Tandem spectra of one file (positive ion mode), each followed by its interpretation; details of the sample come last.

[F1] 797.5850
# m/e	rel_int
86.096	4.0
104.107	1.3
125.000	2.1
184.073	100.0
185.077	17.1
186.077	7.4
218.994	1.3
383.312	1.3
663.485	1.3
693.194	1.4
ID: Ion formula probably C45H83NO8P+. RT 10.4 min. Collision energy 30.

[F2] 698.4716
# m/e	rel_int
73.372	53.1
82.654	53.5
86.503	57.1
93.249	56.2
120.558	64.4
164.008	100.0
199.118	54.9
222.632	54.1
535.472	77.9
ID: Composition C36H70NNaO8P+; not identified further. Another ion of the same compound would help confirm this. Some main peaks are unassigned, so the spectrum may be mixed. RT 10.5 min. Collision energy 30.

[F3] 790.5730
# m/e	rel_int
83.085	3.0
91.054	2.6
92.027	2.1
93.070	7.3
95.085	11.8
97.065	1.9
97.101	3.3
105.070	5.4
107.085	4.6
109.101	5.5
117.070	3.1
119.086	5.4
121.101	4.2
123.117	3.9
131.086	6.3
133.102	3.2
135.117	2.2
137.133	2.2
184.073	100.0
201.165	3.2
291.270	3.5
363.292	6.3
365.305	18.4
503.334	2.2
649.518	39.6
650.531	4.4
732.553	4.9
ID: Likely the lipid PC O-38:7 (C46H80NO7P, [M+H]+). A better scan would help confirm this. The spectrum may be mixed. RT 10.6 min. Collision energy 30.
Peak formulas, by exact mass: 649.518 = C43H69O4+ | 365.305 = C23H41O3+ | 184.073 = C5H15NO4P+ | 131.086 = C10H11+ | 121.101 = C9H13+ | 119.086 = C9H11+ | 109.101 = C8H13+ | 107.085 = C8H11+ | 105.070 = C8H9+ | 95.085 = C7H11+ | 93.070 = C7H9+

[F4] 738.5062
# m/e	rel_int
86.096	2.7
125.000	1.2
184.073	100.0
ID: Composition C41H73NO8P+; not identified further. A better scan would help confirm this. The spectrum may be mixed. RT 10.6 min. Collision energy 30.
Peak formulas, by exact mass: 184.073 = C5H15NO4P+

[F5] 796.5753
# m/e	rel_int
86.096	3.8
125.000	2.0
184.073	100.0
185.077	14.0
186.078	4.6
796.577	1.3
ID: Ion formula probably C45H81NO8P+. RT 10.6 min. Collision energy 30.

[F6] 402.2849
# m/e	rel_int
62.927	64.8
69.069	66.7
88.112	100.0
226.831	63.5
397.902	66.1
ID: Ion formula probably C21H40NO6+. Some main peaks are unassigned, so the spectrum may be mixed. The spectrum may be mixed. RT 10.8 min. Collision energy 30.

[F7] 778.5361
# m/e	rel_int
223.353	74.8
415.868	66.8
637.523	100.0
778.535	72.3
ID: Ion formula probably C44H77NO8P+. A better scan would help confirm this. RT 11.0 min. Collision energy 30.

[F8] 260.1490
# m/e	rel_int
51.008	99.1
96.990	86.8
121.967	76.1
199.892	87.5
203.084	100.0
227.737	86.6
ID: Ion formula probably C12H22NO5+. Some main peaks are unassigned, so the spectrum may be mixed. RT 11.1 min. Collision energy 30.

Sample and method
Source: Caenorhabditis elegans
MS platform: Thermo Orbitrap ID-X Tribrid
Sample metadata: genotype: wild type; method: positive mode lipidomics, C18; time: day 1 adult; medium: NGM plates with OP50, 51 mM NaCl; material: whole worms (day 1 adults); chromatography: Reversed phase; Thermo Accucore Vanquish C18+ UHPLC (100 x 2.1mm, 1.5um)
Data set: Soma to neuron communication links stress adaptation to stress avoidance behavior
